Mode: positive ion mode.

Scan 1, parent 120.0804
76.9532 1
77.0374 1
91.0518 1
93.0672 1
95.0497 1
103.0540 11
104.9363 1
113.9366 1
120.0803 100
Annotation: The ion is C8H10N+. This scan alone may not settle the call. RT = 0.5 min.
Assigned peaks: m/z 103.0540 C8H7+; m/z 120.0803 C8H10N+ precursor

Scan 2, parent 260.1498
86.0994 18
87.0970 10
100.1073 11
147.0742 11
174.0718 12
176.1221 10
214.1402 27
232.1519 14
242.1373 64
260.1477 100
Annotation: The ion is C12H22NO5+. RT = 0.5 min

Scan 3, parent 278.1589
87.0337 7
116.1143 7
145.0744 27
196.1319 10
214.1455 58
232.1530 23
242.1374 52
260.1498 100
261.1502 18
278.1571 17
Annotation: Tentative composition C12H24NO6+. Another ion of the same compound would help confirm this. RT = 0.6 min.
Assigned peaks: m/z 196.1319 C11H18NO2+; m/z 232.1530 C11H22NO4+; m/z 242.1374 C12H20NO4+; m/z 260.1498 C12H22NO5+; m/z 278.1571 C12H24NO6+ precursor

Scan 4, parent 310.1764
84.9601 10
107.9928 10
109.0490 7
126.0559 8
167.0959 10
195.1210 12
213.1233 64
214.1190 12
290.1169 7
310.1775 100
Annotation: Low-mass fragments fit 109.0490 C3H9O4+. RT = 0.6 min

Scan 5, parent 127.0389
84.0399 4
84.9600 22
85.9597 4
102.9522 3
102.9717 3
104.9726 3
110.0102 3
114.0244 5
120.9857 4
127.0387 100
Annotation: Tentative composition C6H7O3+. This scan alone may not settle the call. RT = 0.6 min

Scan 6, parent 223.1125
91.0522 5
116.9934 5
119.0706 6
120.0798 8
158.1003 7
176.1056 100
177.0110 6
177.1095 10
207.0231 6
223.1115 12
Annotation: Low-mass fragments fit 119.0706 C5H11O3+. RT = 0.7 min

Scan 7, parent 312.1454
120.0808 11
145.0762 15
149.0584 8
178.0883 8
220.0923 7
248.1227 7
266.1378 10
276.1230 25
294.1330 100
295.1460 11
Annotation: Tentative composition C16H18N5O2+. RT = 0.9 min.
Assigned peaks: m/z 120.0808 C8H10N+; m/z 145.0762 C9H9N2+; m/z 149.0584 C9H9O2+; m/z 276.1230 C16H14N5+; m/z 294.1330 C16H16N5O+

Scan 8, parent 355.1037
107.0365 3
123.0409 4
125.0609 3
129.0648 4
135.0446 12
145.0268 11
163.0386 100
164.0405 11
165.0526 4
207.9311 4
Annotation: Tentative composition C16H19O9+. This scan alone may not settle the call. RT = 0.9 min.
Assigned peaks: m/z 135.0446 C8H7O2+; m/z 163.0386 C9H7O3+
Structure candidates for C16H18O9 [M+H]+, most likely first: Chlorogenic Acid, O=C(C=Cc1ccc(O)c(O)c1)OC1CC(O)(C(=O)O)CC(O)C1O: 0.06; O=COC1(O)CC(O)C(O)C(OC(=O)C=Cc2ccc(O)c(O)c2)C1: 0.04; Cryptochlorogenic acid, O=C(C=Cc1ccc(O)c(O)c1)OC1C(O)CC(O)(C(=O)O)CC1O: 0.03; none of these: 0.87

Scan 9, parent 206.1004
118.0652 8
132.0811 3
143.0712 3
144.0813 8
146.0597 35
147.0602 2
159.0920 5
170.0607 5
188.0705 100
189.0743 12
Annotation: Low-mass fragments fit 144.0813 C10H10N+, 118.0652 C8H8N+. RT = 1.0 min

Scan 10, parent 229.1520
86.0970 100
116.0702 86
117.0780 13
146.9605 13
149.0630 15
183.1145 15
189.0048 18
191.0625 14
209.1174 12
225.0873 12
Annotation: Low-mass fragments fit 86.0970 C5H12N+. RT = 1.0 min

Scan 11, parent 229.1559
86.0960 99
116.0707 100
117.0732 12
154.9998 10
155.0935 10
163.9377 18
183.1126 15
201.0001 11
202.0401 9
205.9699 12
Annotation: Neutral losses: C2H6O to 183.1126. Low-mass fragments fit 116.0707 C5H10NO2+, 86.0960 C5H12N+. RT = 1.0 min

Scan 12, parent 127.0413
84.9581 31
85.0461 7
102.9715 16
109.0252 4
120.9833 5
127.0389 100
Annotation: Likely inorganic or metal-containing ion. RT = 1.4 min

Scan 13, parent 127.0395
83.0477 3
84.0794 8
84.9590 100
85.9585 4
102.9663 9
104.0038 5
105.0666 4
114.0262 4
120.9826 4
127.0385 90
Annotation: Tentative composition C6H7O3+. This scan alone may not settle the call. RT = 1.5 min

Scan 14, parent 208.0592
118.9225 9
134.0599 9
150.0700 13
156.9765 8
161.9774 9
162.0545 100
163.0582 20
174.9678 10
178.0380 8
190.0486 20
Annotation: Likely formula C10H9NO4 ([M+H]+, ion C10H10NO4+). This scan alone may not settle the call. RT = 1.5 min.
Assigned peaks: m/z 134.0599 C8H8NO+; m/z 162.0545 C9H8NO2+; m/z 190.0486 C10H8NO3+
Structure candidates for C10H9NO4 [M+H]+, most likely first: 2-(6-hydroxy-2-oxo-1,3-dihydroindol-3-yl)acetic acid, O=C(O)CC1C(=O)Nc2cc(O)ccc21: 0.14; 2-(5-hydroxy-2-oxo-1,3-dihydroindol-3-yl)acetic acid, O=C(O)CC1C(=O)Nc2ccc(O)cc21 (in silico): 0.05; none of these: 0.81

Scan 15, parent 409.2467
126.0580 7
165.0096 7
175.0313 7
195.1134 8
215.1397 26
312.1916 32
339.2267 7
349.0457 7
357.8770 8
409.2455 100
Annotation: Tentative composition C20H33N4O5+. This scan alone may not settle the call. RT = 1.6 min

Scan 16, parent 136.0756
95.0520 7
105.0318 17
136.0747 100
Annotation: Tentative composition C8H10NO+. RT = 1.7 min

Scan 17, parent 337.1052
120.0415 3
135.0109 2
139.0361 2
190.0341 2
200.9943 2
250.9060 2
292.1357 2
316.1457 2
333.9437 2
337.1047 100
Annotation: Tentative composition C18H18NaO5+. Another ion of the same compound would help confirm this. RT = 1.8 min

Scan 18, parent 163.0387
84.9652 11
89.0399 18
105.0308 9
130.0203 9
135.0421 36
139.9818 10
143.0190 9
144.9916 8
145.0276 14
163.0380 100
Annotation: The ion is C9H7O3+. RT = 1.9 min

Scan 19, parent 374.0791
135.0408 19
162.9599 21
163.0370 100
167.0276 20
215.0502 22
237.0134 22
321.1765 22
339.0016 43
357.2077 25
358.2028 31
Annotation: No confident match or formula. RT = 2.0 min

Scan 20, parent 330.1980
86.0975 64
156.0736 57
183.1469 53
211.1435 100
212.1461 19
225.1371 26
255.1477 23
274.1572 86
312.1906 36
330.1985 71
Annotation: Unknown. RT = 2.0 min

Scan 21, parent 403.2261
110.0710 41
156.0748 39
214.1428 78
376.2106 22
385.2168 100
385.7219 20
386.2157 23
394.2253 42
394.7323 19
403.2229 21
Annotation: Low-mass fragments fit 110.0710 C5H8N3+. RT = 2.2 min

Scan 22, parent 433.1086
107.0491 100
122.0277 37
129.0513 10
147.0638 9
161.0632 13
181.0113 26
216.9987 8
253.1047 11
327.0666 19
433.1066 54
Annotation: Low-mass fragments fit 107.0491 C7H7O+. RT = 2.2 min

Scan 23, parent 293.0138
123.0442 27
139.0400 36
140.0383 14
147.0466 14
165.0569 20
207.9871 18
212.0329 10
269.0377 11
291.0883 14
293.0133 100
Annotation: Tentative composition C9H10N4NaO2S2+. This scan alone may not settle the call. RT = 2.2 min

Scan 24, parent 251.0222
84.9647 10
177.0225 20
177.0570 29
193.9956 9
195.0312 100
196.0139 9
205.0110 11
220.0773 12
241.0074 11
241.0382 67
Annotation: Probably not a sample metabolite as such: calcium adduct ion, CaC10H11O5+. This scan alone may not settle the call. RT = 2.3 min

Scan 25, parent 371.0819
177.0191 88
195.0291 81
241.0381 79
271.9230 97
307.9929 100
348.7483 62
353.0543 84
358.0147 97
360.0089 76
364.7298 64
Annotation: Likely metal adduct ion. This scan alone may not settle the call. RT = 2.3 min

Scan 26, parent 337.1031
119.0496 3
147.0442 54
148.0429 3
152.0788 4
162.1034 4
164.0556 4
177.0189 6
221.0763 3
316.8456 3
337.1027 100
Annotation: [M+Na]+ of C18H18O5; best candidate, uncertain: Diethylene glycol dibenzoate, O=C(OCCOCCOC(=O)c1ccccc1)c1ccccc1. Another ion of the same compound would help confirm this. RT = 2.3 min.
Assigned peaks: m/z 119.0496 C8H7O+; m/z 147.0442 C9H7O2+; m/z 337.1027 C18H18NaO5+ precursor

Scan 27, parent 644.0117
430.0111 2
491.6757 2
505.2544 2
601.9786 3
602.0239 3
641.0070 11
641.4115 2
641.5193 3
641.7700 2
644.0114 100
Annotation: No confident match or formula. RT = 2.3 min

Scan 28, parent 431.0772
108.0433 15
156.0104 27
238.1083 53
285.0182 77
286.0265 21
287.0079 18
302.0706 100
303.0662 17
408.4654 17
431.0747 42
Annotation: Likely formula C16H19ClN4O6S ([M+H]+, ion C16H20ClN4O6S+). This scan alone may not settle the call. RT = 2.5 min.
Assigned peaks: m/z 108.0433 C6H6NO+; m/z 156.0104 C6H6NO2S+; m/z 302.0706 C12H17ClN3O2S+; m/z 431.0747 C16H20ClN4O6S+ precursor

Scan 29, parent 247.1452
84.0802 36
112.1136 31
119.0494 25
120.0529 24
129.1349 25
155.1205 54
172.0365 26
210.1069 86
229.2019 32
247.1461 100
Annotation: Low-mass fragments fit 84.0802 C5H10N+. RT = 2.5 min

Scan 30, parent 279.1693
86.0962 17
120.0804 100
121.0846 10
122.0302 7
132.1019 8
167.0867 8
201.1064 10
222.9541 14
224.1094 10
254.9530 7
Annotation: Likely formula C15H22N2O3 ([M+H]+, ion C15H23N2O3+). Class: Carboxylic acids and derivatives. This scan alone may not settle the call. RT = 2.5 min.
Assigned peaks: m/z 86.0962 C5H12N+; m/z 120.0804 C8H10N+; m/z 132.1019 C6H14NO2+
Structure candidates for C15H22N2O3 [M+H]+, most likely first: H-Leu-Phe-OH, CC(C)CC(N)C(=O)NC(Cc1ccccc1)C(=O)O: 0.18; Phenylalanylisoleucine, CCC(C)C(NC(=O)C(N)Cc1ccccc1)C(=O)O: 0.04; H-Ile-Phe, CCC(C)C(N)C(=O)NC(Cc1ccccc1)C(=O)O: 0.03; none of these: 0.75

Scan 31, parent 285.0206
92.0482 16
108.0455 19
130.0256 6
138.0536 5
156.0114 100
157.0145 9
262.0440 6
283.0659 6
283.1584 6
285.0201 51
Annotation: [M+H]+ of C10H9ClN4O2S; best candidate, uncertain: Sulfachloropyridazine, Nc1ccc(S(=O)(=O)Nc2ccc(Cl)nn2)cc1. RT = 2.5 min.
Assigned peaks: m/z 156.0114 C6H6NO2S+; m/z 285.0201 C10H10ClN4O2S+ precursor
Structure candidates for C10H9ClN4O2S [M+H]+, most likely first: Sulfachloropyridazine, Nc1ccc(S(=O)(=O)Nc2ccc(Cl)nn2)cc1: 0.56; Sulfaclozine, Nc1ccc(S(=O)(=O)Nc2cncc(Cl)n2)cc1: 0.37; sulfachlorpyrazine, Nc1ccc(S(=O)(=O)Nc2cnc(Cl)cn2)cc1: 0.03; none of these: 0.04

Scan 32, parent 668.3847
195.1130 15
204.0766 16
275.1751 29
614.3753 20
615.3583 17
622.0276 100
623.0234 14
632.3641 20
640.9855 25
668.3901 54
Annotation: Neutral losses: 2 H2O to 632.3641. RT = 2.6 min

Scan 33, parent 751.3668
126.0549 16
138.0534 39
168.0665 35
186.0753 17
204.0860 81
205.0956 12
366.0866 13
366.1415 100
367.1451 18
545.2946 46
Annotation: Low-mass fragments fit 126.0549 C6H8NO2+. RT = 2.6 min

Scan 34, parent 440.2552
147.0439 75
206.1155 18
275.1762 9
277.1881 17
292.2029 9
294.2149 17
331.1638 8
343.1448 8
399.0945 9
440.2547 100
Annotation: Likely formula C25H33N3O4 ([M+H]+, ion C25H34N3O4+). RT = 2.7 min.
Assigned peaks: m/z 147.0439 C9H7O2+; m/z 292.2029 C18H28O3+•; m/z 331.1638 C18H23N2O4+
Structure candidates for C25H33N3O4 [M+H]+, most likely first: O=C(C=Cc1ccc(O)cc1)NCCCCNCCCNC(=O)CCc1ccc(O)cc1 (in silico): 0.11; O=C(C=Cc1ccc(O)cc1)NCCCNCCCCNC(=O)CCc1ccc(O)cc1 (in silico): 0.06; none of these: 0.83

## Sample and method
Source: Homo sapiens
Acquired on: impact
Sample: clinical group: healthy; extract: ethanol-water (9:1); material: feces; method: C18 reverse phase, ESI positive, Maxis Impact HD; time: day 18
Project: Malawi Legume Study
Keywords: Stool, metabolomics
